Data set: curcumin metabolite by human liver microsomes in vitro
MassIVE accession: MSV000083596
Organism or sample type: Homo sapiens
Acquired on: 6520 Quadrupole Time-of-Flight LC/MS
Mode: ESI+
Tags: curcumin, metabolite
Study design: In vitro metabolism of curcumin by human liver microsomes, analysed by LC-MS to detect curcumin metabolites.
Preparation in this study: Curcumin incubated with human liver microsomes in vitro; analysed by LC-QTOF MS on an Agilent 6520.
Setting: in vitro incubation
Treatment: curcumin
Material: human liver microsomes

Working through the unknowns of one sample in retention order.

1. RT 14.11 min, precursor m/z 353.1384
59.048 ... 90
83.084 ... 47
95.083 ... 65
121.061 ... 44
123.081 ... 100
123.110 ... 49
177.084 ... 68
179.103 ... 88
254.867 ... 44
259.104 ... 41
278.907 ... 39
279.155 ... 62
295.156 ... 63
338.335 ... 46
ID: By mass alone: 59.048 C3H7O+. No confident formula. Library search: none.

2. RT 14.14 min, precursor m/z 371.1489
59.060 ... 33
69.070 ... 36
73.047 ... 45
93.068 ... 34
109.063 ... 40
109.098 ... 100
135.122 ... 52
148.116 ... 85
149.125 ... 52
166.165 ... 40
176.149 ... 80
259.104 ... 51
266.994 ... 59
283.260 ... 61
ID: By mass alone: 69.070 C5H9+, 59.060 C2H7N2+. No confident formula. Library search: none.

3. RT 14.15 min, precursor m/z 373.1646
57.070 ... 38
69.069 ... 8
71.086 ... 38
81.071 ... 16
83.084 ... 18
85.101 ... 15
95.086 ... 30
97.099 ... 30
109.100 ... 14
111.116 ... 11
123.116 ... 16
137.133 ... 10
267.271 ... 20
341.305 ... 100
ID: By mass alone: 137.133 C10H17+, 123.116 C9H15+, 111.116 C8H15+, 109.100 C8H13+, 85.101 C6H13+, 71.086 C5H11+, 57.070 C4H9+. No confident formula. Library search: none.

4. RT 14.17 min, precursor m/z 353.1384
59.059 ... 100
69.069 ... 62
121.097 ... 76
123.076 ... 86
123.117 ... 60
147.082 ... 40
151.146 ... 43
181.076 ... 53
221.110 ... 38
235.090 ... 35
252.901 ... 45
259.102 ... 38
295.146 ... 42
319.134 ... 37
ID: By mass alone: 123.117 C9H15+, 121.097 C4H13N2O2+, 69.069 C5H9+. No confident formula. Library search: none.

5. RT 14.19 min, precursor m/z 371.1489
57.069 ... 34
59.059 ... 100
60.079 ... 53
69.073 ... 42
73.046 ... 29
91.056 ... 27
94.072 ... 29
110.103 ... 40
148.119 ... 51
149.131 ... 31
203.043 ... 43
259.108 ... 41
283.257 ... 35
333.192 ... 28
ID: No confident formula. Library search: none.

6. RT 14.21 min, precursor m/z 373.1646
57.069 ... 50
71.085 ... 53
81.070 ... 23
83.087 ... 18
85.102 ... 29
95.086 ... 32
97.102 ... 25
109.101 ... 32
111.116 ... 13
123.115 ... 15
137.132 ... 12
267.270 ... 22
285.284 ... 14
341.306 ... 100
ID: By mass alone: 137.132 C10H17+, 111.116 C8H15+, 109.101 C8H13+, 81.070 C6H9+, 71.085 C5H11+, 57.069 C4H9+. No confident formula. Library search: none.

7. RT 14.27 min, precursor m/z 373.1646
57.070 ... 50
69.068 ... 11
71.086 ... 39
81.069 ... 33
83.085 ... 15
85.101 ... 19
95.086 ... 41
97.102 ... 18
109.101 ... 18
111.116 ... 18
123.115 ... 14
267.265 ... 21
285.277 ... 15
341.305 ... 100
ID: By mass alone: 111.116 C8H15+, 109.101 C8H13+, 97.102 C7H13+, 95.086 C7H11+, 85.101 C6H13+, 83.085 C6H11+, 81.069 C6H9+, 71.086 C5H11+, 57.070 C4H9+. No confident formula. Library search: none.

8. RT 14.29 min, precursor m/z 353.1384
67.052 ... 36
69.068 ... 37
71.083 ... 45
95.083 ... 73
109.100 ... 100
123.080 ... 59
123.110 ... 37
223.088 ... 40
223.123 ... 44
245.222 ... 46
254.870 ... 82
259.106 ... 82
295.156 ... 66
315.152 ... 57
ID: By mass alone: 123.080 C8H11O+. No confident formula. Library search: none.

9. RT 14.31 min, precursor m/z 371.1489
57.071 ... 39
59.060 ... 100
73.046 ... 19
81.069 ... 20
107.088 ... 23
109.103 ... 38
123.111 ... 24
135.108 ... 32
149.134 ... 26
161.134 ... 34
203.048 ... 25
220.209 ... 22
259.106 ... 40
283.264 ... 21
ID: By mass alone: 81.069 C6H9+, 59.060 C2H7N2+. No confident formula. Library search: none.

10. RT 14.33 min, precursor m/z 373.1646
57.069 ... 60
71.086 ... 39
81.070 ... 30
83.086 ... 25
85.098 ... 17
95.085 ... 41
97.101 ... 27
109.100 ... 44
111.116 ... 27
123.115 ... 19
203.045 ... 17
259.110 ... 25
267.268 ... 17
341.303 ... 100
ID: By mass alone: 111.116 C8H15+, 97.101 C7H13+, 95.085 C7H11+, 83.086 C6H11+, 81.070 C6H9+, 71.086 C5H11+, 57.069 C4H9+. No confident formula. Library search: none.

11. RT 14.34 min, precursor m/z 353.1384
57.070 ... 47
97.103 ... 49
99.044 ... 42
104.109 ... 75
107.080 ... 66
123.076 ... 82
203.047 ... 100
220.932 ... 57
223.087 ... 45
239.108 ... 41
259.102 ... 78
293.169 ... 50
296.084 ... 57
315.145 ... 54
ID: By mass alone: 107.080 C3H11N2O2+, 99.044 C5H7O2+, 57.070 C4H9+. No confident formula. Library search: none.

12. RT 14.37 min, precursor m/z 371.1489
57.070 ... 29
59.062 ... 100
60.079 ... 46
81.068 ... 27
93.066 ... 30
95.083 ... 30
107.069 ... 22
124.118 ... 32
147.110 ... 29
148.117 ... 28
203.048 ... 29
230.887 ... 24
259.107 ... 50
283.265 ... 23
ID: By mass alone: 107.069 C4H11O3+, 57.070 C4H9+. No confident formula. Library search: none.

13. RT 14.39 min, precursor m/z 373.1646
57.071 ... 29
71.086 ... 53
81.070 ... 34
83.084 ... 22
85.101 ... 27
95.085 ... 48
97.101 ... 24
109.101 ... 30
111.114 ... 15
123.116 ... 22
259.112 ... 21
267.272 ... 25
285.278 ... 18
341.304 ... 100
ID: By mass alone: 123.116 C9H15+, 109.101 C8H13+, 97.101 C7H13+, 95.085 C7H11+, 85.101 C6H13+, 83.084 C6H11+, 81.070 C6H9+, 71.086 C5H11+. No confident formula. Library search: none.

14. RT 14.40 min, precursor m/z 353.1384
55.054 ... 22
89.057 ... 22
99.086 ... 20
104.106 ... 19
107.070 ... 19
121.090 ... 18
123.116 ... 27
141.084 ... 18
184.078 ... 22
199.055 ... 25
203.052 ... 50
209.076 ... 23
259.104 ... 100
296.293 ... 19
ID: By mass alone: 123.116 C9H15+, 107.070 C4H11O3+, 104.106 C5H14NO+, 55.054 C4H7+. No confident formula. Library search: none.

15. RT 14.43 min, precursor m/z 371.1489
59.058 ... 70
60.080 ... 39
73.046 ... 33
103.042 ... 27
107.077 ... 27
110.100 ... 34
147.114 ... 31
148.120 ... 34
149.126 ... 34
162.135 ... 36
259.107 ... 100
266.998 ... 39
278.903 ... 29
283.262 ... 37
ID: By mass alone: 60.080 C3H10N+. No confident formula. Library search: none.

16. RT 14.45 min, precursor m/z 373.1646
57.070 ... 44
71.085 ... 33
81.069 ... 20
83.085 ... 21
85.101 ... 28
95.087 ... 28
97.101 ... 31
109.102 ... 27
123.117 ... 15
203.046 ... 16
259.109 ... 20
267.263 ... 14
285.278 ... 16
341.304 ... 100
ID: By mass alone: 123.117 C9H15+, 97.101 C7H13+, 85.101 C6H13+, 83.085 C6H11+, 81.069 C6H9+, 71.085 C5H11+, 57.070 C4H9+. No confident formula. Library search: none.

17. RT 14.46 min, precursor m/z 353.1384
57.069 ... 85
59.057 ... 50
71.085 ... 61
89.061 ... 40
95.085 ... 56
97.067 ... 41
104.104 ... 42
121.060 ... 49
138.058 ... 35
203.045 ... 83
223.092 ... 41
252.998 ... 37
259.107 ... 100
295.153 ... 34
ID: Ion formula probably C21H21O5+. This scan alone may not settle the call. Some main peaks are unassigned, so the spectrum may be mixed.

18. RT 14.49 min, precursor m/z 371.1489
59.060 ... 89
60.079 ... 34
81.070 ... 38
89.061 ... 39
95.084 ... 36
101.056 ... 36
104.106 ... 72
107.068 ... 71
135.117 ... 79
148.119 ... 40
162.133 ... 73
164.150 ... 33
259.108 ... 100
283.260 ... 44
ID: By mass alone: 135.117 C10H15+, 104.106 C5H14NO+, 81.070 C6H9+, 59.060 C2H7N2+. No confident formula. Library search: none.

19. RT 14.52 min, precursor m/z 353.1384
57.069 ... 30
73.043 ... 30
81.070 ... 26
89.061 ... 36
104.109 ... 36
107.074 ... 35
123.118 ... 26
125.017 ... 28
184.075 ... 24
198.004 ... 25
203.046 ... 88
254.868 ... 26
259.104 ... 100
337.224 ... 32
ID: By mass alone: 81.070 C6H9+, 57.069 C4H9+. No confident formula. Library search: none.

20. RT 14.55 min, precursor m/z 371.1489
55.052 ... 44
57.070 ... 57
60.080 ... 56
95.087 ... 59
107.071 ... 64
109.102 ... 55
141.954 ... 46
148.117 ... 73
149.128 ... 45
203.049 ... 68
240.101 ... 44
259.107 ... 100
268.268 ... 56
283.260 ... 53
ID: By mass alone: 107.071 C4H11O3+, 60.080 C3H10N+, 57.070 C4H9+. No confident formula. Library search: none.

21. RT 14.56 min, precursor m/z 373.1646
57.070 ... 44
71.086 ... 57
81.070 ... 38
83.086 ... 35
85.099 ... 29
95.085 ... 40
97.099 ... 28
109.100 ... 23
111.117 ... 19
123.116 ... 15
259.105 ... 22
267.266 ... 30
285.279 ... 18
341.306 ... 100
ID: By mass alone: 123.116 C9H15+, 111.117 C8H15+, 109.100 C8H13+, 95.085 C7H11+, 83.086 C6H11+, 81.070 C6H9+, 71.086 C5H11+, 57.070 C4H9+. No confident formula. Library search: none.

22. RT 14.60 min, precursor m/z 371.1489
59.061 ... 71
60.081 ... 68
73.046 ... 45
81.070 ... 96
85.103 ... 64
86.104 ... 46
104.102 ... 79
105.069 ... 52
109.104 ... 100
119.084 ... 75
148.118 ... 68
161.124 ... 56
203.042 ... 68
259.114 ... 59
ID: Ion formula probably C21H23O6+. This ion alone may not settle the call. Some main peaks are unassigned, so the spectrum may be mixed.

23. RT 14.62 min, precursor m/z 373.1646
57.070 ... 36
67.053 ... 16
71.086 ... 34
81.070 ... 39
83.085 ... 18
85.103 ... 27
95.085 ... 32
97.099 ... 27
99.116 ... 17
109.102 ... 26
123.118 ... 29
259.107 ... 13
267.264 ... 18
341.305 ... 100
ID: By mass alone: 109.102 C8H13+, 99.116 C7H15+, 95.085 C7H11+, 83.085 C6H11+, 81.070 C6H9+, 71.086 C5H11+, 67.053 C5H7+, 57.070 C4H9+. No confident formula. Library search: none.

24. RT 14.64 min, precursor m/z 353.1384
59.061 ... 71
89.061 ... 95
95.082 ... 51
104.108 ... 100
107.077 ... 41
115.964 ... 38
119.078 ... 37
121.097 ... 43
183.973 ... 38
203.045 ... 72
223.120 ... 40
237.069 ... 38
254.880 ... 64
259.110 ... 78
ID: Ion formula probably C21H21O5+. This scan alone may not settle the call. Some main peaks are unassigned, so the spectrum may be mixed.

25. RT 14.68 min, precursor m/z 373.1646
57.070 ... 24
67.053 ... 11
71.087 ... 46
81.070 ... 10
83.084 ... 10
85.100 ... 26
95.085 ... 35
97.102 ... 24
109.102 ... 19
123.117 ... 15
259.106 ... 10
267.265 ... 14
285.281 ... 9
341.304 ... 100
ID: By mass alone: 123.117 C9H15+, 97.102 C7H13+, 95.085 C7H11+, 85.100 C6H13+, 81.070 C6H9+, 57.070 C4H9+. No confident formula. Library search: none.

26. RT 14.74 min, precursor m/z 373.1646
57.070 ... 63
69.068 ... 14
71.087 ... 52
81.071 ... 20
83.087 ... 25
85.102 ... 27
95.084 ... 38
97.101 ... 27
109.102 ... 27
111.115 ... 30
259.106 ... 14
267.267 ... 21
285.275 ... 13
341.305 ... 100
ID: By mass alone: 109.102 C8H13+, 97.101 C7H13+, 85.102 C6H13+, 81.071 C6H9+, 57.070 C4H9+. No confident formula. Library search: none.

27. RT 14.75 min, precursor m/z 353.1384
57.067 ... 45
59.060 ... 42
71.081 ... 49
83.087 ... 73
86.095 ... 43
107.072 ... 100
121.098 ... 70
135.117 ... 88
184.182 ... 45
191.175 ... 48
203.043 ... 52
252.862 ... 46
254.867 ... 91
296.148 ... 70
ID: By mass alone: 135.117 C10H15+, 86.095 C5H12N+, 59.060 C2H7N2+. No confident formula. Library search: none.

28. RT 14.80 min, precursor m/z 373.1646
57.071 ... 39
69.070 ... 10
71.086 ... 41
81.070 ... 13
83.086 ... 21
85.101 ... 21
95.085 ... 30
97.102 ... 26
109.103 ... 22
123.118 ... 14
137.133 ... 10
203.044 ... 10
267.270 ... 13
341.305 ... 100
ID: By mass alone: 137.133 C10H17+, 95.085 C7H11+, 85.101 C6H13+, 81.070 C6H9+, 71.086 C5H11+, 69.070 C5H9+. No confident formula. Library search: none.

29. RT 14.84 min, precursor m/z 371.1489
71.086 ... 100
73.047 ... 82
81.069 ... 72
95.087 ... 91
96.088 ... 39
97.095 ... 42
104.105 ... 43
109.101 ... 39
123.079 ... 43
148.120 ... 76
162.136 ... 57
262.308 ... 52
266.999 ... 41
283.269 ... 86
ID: By mass alone: 109.101 C8H13+, 81.069 C6H9+, 71.086 C5H11+. No confident formula. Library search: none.
